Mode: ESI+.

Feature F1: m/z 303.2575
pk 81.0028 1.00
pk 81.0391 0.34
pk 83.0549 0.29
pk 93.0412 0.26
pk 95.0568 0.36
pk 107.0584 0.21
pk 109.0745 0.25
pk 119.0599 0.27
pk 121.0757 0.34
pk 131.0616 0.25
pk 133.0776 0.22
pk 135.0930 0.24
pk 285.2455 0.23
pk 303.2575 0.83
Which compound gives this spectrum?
Mass differences fit H2O to 285.2455. RT = 7.1 min

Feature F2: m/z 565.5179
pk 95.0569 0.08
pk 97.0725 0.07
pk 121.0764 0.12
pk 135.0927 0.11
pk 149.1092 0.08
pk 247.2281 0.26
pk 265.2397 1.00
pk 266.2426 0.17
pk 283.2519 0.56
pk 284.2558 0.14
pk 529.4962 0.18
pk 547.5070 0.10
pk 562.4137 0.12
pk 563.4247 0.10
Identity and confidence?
By mass alone: 121.0764 C7H9N2+. RT = 7.5 min

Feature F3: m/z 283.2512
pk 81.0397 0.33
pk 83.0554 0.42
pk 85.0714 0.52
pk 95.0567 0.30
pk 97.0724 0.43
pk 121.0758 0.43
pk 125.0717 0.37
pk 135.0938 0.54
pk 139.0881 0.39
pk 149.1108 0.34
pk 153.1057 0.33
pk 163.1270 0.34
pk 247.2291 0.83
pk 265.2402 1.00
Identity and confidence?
Mass differences fit H2O to 265.2402, 2 H2O to 247.2291. By mass alone: 125.0717 C6H9N2O+. RT = 7.5 min

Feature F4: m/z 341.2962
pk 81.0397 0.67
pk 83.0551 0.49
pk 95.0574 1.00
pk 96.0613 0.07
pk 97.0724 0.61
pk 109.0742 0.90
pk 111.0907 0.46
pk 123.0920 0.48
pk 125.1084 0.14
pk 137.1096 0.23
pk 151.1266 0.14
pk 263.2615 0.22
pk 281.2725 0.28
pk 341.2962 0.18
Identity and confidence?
Mass differences fit C2H4O2 to 281.2725. By mass alone: 123.0920 C7H11N2+. RT = 7.4 min

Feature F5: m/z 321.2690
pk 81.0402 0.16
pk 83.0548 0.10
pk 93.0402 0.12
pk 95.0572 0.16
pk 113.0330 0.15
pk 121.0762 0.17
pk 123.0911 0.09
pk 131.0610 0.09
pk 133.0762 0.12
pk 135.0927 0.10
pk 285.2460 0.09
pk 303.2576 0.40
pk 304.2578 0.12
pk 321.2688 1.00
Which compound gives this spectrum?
Mass differences fit H2O to 303.2576, 2 H2O to 285.2460. By mass alone: 121.0762 C7H9N2+. RT = 7.2 min

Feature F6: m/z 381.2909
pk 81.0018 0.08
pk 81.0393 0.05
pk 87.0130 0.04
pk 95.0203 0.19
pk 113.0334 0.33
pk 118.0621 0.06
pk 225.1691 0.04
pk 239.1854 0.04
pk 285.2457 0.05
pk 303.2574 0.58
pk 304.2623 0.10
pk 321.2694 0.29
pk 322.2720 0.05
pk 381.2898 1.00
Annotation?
Mass differences fit C2H4O2 to 321.2694. RT = 7.4 min

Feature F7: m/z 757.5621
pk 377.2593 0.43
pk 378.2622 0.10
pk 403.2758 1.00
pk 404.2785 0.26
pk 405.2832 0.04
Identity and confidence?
Ranked ion formulas (unconfirmed): C41H77N2O10+ (96% of fragment height). RT = 7.2 min

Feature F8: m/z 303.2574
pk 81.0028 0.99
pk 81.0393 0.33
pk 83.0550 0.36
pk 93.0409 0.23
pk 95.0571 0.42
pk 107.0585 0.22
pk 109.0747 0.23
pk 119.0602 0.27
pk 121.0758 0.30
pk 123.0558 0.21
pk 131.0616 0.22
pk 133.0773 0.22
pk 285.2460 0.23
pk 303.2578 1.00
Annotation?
Mass differences fit H2O to 285.2460. RT = 7.1 min

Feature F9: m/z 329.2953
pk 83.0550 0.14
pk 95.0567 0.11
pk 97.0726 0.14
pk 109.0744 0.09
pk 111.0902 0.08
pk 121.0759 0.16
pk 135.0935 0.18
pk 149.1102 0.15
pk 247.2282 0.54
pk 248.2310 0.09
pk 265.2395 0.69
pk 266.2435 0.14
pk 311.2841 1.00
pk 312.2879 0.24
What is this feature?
Mass differences fit H2O to 311.2841. By mass alone: 121.0759 C7H9N2+. RT = 7.4 min

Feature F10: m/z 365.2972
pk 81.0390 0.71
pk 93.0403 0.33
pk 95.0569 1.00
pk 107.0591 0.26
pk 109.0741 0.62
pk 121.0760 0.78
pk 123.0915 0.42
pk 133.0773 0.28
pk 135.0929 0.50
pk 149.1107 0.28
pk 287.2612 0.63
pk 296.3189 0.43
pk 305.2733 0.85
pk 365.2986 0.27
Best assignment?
Mass differences fit C2H4O2 to 305.2733. By mass alone: 123.0915 C7H11N2+, 121.0760 C7H9N2+. RT = 7.1 min

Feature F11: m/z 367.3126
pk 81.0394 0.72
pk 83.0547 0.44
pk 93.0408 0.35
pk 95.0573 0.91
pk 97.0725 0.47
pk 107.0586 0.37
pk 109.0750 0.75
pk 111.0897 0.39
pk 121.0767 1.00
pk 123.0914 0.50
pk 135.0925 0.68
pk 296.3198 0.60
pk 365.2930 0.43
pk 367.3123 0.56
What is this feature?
By mass alone: 123.0914 C7H11N2+. RT = 7.5 min

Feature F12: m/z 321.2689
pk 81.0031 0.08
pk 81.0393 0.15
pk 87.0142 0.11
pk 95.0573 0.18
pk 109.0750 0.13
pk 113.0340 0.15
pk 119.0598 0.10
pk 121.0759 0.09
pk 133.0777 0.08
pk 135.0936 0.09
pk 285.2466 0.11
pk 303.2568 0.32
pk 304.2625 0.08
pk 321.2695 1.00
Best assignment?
Mass differences fit H2O to 303.2568, 2 H2O to 285.2466. By mass alone: 121.0759 C7H9N2+, 119.0598 C7H7N2+, 113.0340 C4H5N2O2+. RT = 7.2 min

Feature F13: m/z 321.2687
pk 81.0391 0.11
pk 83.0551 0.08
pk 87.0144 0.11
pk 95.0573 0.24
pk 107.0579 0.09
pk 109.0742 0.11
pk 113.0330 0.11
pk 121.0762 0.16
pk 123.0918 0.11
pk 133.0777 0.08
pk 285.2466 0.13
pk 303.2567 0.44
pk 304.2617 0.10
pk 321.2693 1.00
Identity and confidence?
Mass differences fit H2O to 303.2567, 2 H2O to 285.2466. By mass alone: 121.0762 C7H9N2+. RT = 7.2 min

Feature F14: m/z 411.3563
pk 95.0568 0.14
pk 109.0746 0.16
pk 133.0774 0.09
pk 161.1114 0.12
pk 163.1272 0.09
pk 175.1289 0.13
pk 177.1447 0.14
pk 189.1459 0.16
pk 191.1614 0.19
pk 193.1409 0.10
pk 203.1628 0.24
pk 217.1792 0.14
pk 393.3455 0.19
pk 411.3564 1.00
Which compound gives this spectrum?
Unassigned. RT = 7.2 min

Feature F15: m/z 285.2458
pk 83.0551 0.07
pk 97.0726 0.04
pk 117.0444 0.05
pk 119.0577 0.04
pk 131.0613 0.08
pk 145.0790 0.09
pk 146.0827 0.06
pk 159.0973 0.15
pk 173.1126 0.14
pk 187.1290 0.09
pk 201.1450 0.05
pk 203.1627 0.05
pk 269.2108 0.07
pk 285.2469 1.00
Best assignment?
No annotation. RT = 7.2 min

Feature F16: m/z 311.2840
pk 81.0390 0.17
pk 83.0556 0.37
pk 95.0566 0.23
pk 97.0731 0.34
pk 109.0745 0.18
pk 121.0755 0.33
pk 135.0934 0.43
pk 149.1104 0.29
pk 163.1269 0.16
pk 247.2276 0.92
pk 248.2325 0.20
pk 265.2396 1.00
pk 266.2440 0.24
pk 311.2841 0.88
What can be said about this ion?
Mass differences fit C2H6O to 265.2396. RT = 7.4 min

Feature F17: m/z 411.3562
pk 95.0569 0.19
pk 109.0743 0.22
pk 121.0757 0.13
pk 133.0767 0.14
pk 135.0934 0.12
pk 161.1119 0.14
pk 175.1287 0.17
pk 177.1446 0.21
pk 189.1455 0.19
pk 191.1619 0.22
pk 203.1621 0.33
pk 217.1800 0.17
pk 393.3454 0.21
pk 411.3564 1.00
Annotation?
By mass alone: 121.0757 C7H9N2+. RT = 7.2 min

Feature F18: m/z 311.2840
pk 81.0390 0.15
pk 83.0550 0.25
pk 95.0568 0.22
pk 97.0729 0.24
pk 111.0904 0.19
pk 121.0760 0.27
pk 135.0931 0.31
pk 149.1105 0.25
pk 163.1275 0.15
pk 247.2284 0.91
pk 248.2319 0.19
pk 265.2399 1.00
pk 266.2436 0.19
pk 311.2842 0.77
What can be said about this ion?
Mass differences fit C2H6O to 265.2399. RT = 7.4 min

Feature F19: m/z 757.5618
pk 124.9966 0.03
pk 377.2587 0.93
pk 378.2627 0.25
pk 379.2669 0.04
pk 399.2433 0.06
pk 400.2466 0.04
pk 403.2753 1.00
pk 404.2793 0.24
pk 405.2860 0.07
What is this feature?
Ranked ion formulas (unconfirmed): C41H77N2O10+ (96% of fragment height). RT = 7.2 min

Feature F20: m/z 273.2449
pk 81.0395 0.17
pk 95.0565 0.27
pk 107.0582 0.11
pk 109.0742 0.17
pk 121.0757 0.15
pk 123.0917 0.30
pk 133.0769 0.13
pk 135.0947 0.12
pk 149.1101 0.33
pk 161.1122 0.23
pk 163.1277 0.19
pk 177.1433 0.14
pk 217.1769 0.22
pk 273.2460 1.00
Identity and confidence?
No confident match or formula. RT = 7.3 min

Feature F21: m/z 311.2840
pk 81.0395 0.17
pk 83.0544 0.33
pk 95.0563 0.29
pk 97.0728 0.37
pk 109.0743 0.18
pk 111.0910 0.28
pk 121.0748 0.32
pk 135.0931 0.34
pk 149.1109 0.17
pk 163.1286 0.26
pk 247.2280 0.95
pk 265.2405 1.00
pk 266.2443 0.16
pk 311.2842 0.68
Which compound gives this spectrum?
Mass differences fit C2H6O to 265.2405. By mass alone: 111.0910 C6H11N2+. RT = 7.4 min

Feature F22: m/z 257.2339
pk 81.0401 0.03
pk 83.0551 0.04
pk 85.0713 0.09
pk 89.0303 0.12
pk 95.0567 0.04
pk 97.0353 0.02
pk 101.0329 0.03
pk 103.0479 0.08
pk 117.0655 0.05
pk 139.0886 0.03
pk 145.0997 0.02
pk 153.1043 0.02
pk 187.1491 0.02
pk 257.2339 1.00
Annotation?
Unassigned. RT = 7.4 min

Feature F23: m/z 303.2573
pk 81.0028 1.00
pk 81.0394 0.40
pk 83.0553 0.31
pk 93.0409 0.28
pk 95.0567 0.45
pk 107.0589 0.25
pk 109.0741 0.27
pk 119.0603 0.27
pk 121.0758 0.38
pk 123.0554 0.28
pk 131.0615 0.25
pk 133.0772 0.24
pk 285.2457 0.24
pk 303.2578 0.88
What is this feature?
Mass differences fit H2O to 285.2457. RT = 7.1 min

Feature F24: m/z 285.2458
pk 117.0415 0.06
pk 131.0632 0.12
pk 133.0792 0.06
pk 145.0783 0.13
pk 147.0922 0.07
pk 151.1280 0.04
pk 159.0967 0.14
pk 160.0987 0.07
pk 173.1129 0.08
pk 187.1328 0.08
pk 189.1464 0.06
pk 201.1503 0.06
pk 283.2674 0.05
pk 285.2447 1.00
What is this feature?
No annotation. RT = 7.2 min

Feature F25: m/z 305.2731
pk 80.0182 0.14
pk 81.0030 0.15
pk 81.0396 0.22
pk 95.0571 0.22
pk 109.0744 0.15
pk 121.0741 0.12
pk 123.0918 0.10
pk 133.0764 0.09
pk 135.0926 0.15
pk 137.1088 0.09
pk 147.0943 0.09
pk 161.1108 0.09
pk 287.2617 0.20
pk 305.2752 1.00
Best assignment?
Mass differences fit H2O to 287.2617. RT = 7.1 min

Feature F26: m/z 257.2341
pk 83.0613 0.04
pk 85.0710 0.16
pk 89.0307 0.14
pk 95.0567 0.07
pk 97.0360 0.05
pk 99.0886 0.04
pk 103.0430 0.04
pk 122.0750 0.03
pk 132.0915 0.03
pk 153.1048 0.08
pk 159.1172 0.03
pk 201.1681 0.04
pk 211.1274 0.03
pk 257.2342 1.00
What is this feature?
No confident match or formula. RT = 7.4 min

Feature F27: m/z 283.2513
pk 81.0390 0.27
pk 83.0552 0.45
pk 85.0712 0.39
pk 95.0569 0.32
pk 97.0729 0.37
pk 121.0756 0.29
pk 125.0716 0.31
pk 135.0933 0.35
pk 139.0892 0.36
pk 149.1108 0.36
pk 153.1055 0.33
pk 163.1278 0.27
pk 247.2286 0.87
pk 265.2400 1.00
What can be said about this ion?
Mass differences fit H2O to 265.2400, 2 H2O to 247.2286. By mass alone: 125.0716 C6H9N2O+. RT = 7.5 min

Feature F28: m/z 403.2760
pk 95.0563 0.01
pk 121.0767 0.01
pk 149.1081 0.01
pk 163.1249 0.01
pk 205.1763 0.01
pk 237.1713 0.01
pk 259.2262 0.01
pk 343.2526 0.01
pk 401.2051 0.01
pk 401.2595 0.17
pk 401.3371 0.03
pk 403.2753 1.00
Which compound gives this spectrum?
Ranked ion formulas (unconfirmed): C19H39N4O3S+ (64% of fragment height). RT = 7.1 min

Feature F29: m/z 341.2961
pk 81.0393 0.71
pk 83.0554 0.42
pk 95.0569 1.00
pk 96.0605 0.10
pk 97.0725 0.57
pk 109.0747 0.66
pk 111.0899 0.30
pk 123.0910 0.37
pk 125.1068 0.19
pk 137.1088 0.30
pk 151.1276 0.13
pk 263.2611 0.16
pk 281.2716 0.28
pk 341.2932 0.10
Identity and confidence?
By mass alone: 125.1068 C7H13N2+, 123.0910 C7H11N2+. RT = 7.4 min

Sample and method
Source: Homo sapiens
Mass spectrometer: maXis
Sample: material: feces on swab; treatment: storage in 95% ethanol
Project: 20200205 FecalKit LCMS Evaluation
